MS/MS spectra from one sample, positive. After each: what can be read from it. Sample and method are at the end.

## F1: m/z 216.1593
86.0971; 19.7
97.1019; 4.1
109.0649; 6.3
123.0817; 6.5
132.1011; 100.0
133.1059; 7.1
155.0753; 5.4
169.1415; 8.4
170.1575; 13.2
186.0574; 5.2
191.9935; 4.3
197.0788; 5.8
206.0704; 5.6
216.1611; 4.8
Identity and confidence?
C11H22NO3+; most likely C11H21NO3 as [M+H]+. No structure assigned. Likely class: Carboxylic acids and derivatives. A better scan would help confirm this. tR 178 s.
Peak assignments: 216.1611 C11H22NO3+ (precursor) | 132.1011 C6H14NO2+ loss of C5H8O | 109.0649 C7H9O+ | 97.1019 C7H13+ | 86.0971 C5H12N+

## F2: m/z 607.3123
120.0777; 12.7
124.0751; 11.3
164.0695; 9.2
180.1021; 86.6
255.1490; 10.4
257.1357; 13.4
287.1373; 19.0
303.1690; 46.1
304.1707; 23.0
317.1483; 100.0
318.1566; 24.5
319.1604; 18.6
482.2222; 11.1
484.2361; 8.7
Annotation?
Tentative composition C33H43N4O7+. Likely class: Tetrapyrroles and derivatives. tR 178 s.
Chance of each structure for C33H42N4O7 [M+H]+: CCC1=C(C)C(Cc2[nH]c(Cc3[nH]c(C=C4NC(=O)C(C)C4CC)c(C)c3CCC(=O)O)c(CCC(=O)O)c2CO)=NC1=O (8%) | CCC1=C(C)C(Cc2[nH]c(Cc3[nH]c(C=C4NC(=O)C(C)C4CC)c(C)c3CCC(=O)O)c(CC(O)C(=O)O)c2C)=NC1=O (3%) | not listed (89%)
Peak assignments: 319.1604 C12H23N4O6+ | 318.1566 C17H22N2O4+• | 317.1483 C17H21N2O4+ | 303.1690 C17H23N2O3+ | 287.1373 C16H19N2O3+ | 257.1357 C11H19N3O4+• | 255.1490 C16H19N2O+ | 180.1021 C10H14NO2+ | 164.0695 C9H10NO2+ | 124.0751 C7H10NO+

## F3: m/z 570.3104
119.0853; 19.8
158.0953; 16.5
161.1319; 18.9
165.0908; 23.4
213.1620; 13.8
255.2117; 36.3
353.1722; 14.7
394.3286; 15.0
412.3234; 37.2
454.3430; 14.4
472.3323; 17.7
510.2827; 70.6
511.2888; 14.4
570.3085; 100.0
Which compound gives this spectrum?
Ion formula C29H48NO8S+; adduct and structure open. A better scan would help confirm this. tR 179 s.

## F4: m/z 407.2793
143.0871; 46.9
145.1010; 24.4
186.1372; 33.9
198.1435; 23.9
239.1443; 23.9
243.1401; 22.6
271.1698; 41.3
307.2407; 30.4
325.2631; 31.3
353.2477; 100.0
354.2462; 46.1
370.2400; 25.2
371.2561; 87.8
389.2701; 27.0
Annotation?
C24H39O5+; most likely C24H38O5 as [M+H]+. No structure assigned. Much of the strong signal is not assigned to this ion. tR 180 s.

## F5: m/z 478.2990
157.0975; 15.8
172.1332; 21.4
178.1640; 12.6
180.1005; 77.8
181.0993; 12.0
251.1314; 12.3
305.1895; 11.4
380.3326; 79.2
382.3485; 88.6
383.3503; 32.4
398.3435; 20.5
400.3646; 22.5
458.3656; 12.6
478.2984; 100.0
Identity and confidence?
Tentative composition C27H44NO4S+. A better scan would help confirm this. tR 180 s.

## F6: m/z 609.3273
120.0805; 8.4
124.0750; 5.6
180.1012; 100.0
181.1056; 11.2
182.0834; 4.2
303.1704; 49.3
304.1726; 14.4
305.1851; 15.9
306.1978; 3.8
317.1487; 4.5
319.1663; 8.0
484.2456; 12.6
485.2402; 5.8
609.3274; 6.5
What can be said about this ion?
C33H45N4O7+; most likely C33H44N4O7 as [M+H]+. No structure assigned. Likely class: Tetrapyrroles and derivatives. tR 181 s.
Chance of each structure for C33H44N4O7 [M+H]+: CCC1=C(C)C(Cc2[nH]c(Cc3[nH]c(CC4NC(=O)C(C)=C4CCO)c(C)c3CCC(=O)O)c(CCC(=O)O)c2C)NC1=O (30%) | CC=C1C(=O)NC(Cc2[nH]c(Cc3[nH]c(=CC4NC(=O)C(C)C4CC)c(=CO)c3CCC(=O)O)c(CCC(=O)O)c2C)C1C (4%) | CCC1C(=O)NC(Cc2[nH]c(Cc3[nH]c(C=C4NC(=O)C(C)C4CC)c(C)c3CCC(=O)O)c(CCC(=O)O)c2C)C1=CO (4%) | not listed (62%)
Peak assignments: 609.3274 C33H45N4O7+ (precursor) | 319.1663 C17H23N2O4+ | 317.1487 C17H21N2O4+ | 305.1851 C17H25N2O3+ | 303.1704 C17H23N2O3+ | 180.1012 C10H14NO2+ | 124.0750 C7H10NO+ | 120.0805 C8H10N+

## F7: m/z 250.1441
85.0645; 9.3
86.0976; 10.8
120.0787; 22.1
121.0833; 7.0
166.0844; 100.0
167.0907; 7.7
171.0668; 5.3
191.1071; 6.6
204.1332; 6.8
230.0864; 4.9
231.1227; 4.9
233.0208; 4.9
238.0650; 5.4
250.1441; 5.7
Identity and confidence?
Ion formula C14H20NO3+; adduct and structure open. A better scan would help confirm this. Much of the strong signal is not assigned to this ion. tR 182 s.

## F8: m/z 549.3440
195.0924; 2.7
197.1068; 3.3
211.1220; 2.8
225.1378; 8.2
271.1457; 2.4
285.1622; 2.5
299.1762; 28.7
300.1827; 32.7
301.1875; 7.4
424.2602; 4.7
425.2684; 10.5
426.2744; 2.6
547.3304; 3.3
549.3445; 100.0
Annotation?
C32H45N4O4+; most likely C32H44N4O4 as [M+H]+. No structure assigned. Likely class: Tetrapyrroles and derivatives. A better scan would help confirm this. tR 183 s.
Peak assignments: 549.3445 C32H45N4O4+ (precursor) | 425.2684 C27H37O4+ | 300.1827 C18H24N2O2+• | 299.1762 C18H23N2O2+ | 285.1622 C22H21+ | 225.1378 C15H17N2+ | 211.1220 C14H15N2+ | 197.1068 C13H13N2+ | 195.0924 C13H11N2+

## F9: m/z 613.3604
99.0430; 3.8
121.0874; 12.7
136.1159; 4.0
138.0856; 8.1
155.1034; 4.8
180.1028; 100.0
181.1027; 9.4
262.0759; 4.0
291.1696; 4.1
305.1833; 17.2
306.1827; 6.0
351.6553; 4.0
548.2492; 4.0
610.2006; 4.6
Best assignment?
Tentative composition C33H49N4O7+. A better scan would help confirm this. tR 183 s.

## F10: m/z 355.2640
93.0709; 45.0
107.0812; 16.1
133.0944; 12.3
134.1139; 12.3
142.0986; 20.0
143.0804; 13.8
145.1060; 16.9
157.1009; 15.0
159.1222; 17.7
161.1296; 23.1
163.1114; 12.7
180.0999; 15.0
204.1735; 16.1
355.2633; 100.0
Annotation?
Ion formula C24H35O2+; adduct and structure open. A better scan would help confirm this. Much of the strong signal is not assigned to this ion. tR 186 s.

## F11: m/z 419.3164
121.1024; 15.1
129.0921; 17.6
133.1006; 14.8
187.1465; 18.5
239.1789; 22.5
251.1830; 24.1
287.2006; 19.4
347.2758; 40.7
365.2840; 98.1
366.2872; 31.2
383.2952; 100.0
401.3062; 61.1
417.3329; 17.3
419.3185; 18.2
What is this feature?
Tentative composition C26H43O4+. tR 191 s.

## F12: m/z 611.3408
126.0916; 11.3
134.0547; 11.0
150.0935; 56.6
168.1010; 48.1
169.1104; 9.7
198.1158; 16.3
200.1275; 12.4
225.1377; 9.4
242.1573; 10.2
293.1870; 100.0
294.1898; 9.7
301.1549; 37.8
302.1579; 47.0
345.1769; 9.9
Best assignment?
C33H47N4O7+; most likely C33H46N4O7 as [M+H]+. No structure assigned. Likely class: Tetrapyrroles and derivatives. A better scan would help confirm this. tR 191 s.
Peak assignments: 345.1769 C14H25N4O6+ | 301.1549 C17H21N2O3+ | 293.1870 C16H25N2O3+ | 225.1377 C15H17N2+ | 200.1275 C10H18NO3+ | 198.1158 C13H14N2+• | 168.1010 C9H14NO2+ | 126.0916 C7H12NO+

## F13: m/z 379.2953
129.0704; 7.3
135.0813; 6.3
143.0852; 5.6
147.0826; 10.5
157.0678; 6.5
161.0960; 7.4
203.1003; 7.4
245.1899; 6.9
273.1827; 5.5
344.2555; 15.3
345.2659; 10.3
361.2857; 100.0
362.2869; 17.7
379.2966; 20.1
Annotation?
Tentative composition C22H39N2O3+. tR 193 s.
Peak assignments: 379.2966 C22H39N2O3+ (precursor) | 361.2857 C22H37N2O2+ loss of H2O | 345.2659 C22H35NO2+• | 245.1899 C17H25O+ | 161.0960 C11H13O+ | 143.0852 C11H11+ | 129.0704 C10H9+

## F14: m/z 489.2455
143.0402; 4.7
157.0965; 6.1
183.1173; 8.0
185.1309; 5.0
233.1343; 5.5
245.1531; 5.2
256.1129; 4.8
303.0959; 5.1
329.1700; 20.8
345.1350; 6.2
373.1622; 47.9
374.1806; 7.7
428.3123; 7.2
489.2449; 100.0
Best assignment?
Tentative composition C25H38NaO8+. A better scan would help confirm this. tR 194 s.
Peak assignments: 489.2449 C25H38NaO8+ (precursor) | 373.1622 C19H26NaO6+ | 329.1700 C18H26NaO4+ | 245.1531 C16H21O2+ | 183.1173 C14H15+

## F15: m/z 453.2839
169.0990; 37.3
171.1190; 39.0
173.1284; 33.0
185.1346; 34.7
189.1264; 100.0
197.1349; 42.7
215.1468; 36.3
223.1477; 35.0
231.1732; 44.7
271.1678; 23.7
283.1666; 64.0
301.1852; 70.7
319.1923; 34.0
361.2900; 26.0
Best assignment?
C25H41O7+; most likely C25H40O7 as [M+H]+. No structure assigned. Much of the strong signal is not assigned to this ion. tR 195 s.

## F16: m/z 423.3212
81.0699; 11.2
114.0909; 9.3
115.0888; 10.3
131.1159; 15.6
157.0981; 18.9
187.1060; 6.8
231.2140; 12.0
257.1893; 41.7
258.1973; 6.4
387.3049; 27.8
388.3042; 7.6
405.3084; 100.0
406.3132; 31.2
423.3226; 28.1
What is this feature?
Tentative composition C24H43N2O4+. A better scan would help confirm this. tR 207 s.

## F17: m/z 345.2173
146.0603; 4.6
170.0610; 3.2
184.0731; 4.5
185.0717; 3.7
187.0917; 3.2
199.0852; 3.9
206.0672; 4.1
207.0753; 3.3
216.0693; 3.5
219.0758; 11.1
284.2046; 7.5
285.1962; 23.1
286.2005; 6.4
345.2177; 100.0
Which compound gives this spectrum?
Tentative composition C20H29N2O3+. tR 217 s.
Peak assignments: 345.2177 C20H29N2O3+ (precursor) | 285.1962 C18H25N2O+ loss of C2H4O2 | 219.0758 C11H11N2O3+ | 207.0753 C10H11N2O3+ | 206.0672 C10H10N2O3+• | 199.0852 C12H11N2O+ | 185.0717 C11H9N2O+ | 146.0603 C9H8NO+

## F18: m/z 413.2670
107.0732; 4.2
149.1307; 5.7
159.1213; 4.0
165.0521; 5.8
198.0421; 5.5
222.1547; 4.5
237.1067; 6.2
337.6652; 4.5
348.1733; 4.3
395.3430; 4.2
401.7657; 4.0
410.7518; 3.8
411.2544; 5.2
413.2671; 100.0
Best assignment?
Tentative composition C24H38NaO4+. A better scan would help confirm this. tR 223 s.

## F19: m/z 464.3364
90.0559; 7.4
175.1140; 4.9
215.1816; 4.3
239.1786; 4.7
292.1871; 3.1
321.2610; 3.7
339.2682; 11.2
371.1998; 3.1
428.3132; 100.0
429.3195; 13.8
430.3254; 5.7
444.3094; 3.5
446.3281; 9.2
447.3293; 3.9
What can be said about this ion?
Ion formula C27H46NO5+; adduct and structure open. Likely class: Steroids and steroid derivatives. A better scan would help confirm this. tR 226 s.
Peak assignments: 446.3281 C27H44NO4+ loss of H2O | 428.3132 C27H42NO3+ loss of 2 H2O | 339.2682 C24H35O+ | 239.1786 C18H23+

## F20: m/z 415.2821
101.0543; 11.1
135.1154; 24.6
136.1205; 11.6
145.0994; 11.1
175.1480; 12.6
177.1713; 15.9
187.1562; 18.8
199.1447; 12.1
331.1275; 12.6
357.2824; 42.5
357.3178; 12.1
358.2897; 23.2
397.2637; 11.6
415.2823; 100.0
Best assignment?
Tentative composition C24H40NaO4+. tR 228 s.

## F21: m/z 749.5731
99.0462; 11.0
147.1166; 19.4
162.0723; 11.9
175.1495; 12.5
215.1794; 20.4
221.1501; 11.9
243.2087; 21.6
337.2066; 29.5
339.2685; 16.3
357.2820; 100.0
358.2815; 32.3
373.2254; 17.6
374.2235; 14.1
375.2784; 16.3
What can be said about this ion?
Tentative composition C48H77O6+. A better scan would help confirm this. tR 228 s.

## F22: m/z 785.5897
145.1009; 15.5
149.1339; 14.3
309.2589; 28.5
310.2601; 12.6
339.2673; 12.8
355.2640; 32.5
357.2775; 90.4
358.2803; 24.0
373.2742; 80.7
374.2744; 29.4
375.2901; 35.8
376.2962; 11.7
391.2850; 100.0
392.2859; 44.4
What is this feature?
Tentative composition C48H81O8+. tR 231 s.
Peak assignments: 391.2850 C24H39O4+ | 375.2901 C24H39O3+ | 373.2742 C24H37O3+ | 357.2775 C24H37O2+ | 355.2640 C24H35O2+ | 339.2673 C24H35O+ | 145.1009 C11H13+

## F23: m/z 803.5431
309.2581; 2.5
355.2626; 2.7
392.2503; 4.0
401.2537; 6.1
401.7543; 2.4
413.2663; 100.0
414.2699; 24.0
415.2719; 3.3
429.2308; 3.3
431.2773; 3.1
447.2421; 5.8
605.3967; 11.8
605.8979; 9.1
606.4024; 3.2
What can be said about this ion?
Ion formula C48H76NaO8+; adduct and structure open. A better scan would help confirm this. tR 232 s.
Peak assignments: 401.2537 C21H37O7+

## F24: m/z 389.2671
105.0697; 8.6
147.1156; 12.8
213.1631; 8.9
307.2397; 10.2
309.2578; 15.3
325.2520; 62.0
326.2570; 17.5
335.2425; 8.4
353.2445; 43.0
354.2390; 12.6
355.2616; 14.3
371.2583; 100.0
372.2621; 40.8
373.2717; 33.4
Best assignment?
[M+H]+ of C24H36O4; a weak lead is 3,12-Diketocholanic acid, CC(CCC(=O)O)C1CCC2C3CCC4CC(=O)CCC4(C)C3CC(=O)C12C or something close to it. Likely class: Steroids and steroid derivatives. tR 235 s.
Chance of each structure for C24H36O4 [M+H]+: 3,12-Diketocholanic acid, CC(CCC(=O)O)C1CCC2C3CCC4CC(=O)CCC4(C)C3CC(=O)C12C (32%) | 7,12-Dioxo-5beta-cholan-24-oic acid, CC(CCC(=O)O)C1CCC2C3C(=O)CC4CCCCC4(C)C3CC(=O)C12C (5%) | not listed (63%)
Peak assignments: 371.2583 C24H35O3+ loss of H2O | 325.2520 C23H33O+ loss of CH2O2 + H2O | 309.2578 C23H33+ loss of CH4O4 | 307.2397 C23H31+ loss of CH6O4 | 213.1631 C16H21+ | 147.1156 C11H15+ | 105.0697 C8H9+

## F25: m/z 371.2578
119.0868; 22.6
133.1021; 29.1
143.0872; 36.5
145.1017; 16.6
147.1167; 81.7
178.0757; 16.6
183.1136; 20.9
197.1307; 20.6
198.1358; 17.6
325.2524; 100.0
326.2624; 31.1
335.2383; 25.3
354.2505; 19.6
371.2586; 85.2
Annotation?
Ion formula C24H35O3+; adduct and structure open. tR 237 s.

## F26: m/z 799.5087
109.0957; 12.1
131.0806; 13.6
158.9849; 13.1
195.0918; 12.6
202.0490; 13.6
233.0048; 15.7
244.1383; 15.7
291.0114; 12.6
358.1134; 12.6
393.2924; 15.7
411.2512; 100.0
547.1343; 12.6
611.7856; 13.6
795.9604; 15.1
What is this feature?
Tentative composition C48H72NaO8+. A better scan would help confirm this. Much of the strong signal is not assigned to this ion. tR 238 s.

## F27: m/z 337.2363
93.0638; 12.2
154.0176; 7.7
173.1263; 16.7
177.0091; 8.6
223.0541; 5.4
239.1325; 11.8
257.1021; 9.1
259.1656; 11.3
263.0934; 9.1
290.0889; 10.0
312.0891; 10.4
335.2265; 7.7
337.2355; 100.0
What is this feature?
Tentative composition C20H33O4+. A better scan would help confirm this. tR 239 s.

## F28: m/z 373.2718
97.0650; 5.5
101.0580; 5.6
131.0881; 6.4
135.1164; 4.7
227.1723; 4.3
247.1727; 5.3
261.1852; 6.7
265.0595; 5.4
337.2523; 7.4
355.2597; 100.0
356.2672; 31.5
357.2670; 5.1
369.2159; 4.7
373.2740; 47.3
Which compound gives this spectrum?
Ion formula C24H37O3+; adduct and structure open. A better scan would help confirm this. tR 241 s.

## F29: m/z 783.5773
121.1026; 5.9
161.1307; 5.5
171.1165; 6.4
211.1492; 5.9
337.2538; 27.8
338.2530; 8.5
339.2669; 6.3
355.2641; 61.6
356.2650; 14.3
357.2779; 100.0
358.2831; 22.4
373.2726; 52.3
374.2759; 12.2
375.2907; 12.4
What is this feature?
[M+H]+ of C48H78O8; a weak lead is CC(CCC(=O)O)C1CCC2C3C(O)CC4CC(OC(=O)CCC(C)C5CCC6C7C(O)CC8CC(O)CCC8(C)C7CC(O)C56C)CCC4(C)C3CCC12C or something close to it. tR 253 s.
Chance of each structure for C48H78O8 [M+H]+: CC(CCC(=O)O)C1CCC2C3C(O)CC4CC(OC(=O)CCC(C)C5CCC6C7C(O)CC8CC(O)CCC8(C)C7CC(O)C56C)CCC4(C)C3CCC12C (38%) | CC(CCC(=O)OC1CCC2(C)C(C1)CC(O)C1C2CC(O)C2(C)C(C(C)CCC(=O)O)CCC12)C1CCC2C3CCC4CC(O)CCC4(C)C3CC(O)C12C (10%) | CC(CCC(=O)OC1CCC2(C)C(C1)CC(O)C1C2CC(O)C2(C)C(C(C)CCC(=O)O)CCC12)C1CCC2C3C(O)CC4CC(O)CCC4(C)C3CCC12C (7%) | not listed (45%)
Peak assignments: 375.2907 C24H39O3+ | 373.2726 C24H37O3+ | 357.2779 C24H37O2+ | 355.2641 C24H35O2+ | 339.2669 C24H35O+ | 337.2538 C24H33O+ | 171.1165 C13H15+

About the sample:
Organism: Homo sapiens
MS platform: maXis
Method: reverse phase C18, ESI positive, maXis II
Material: feces
Extract: methanol-water (1:1)
Clinical group: healthy
Study: twin study
Keywords: fecal, NAFLD, twins
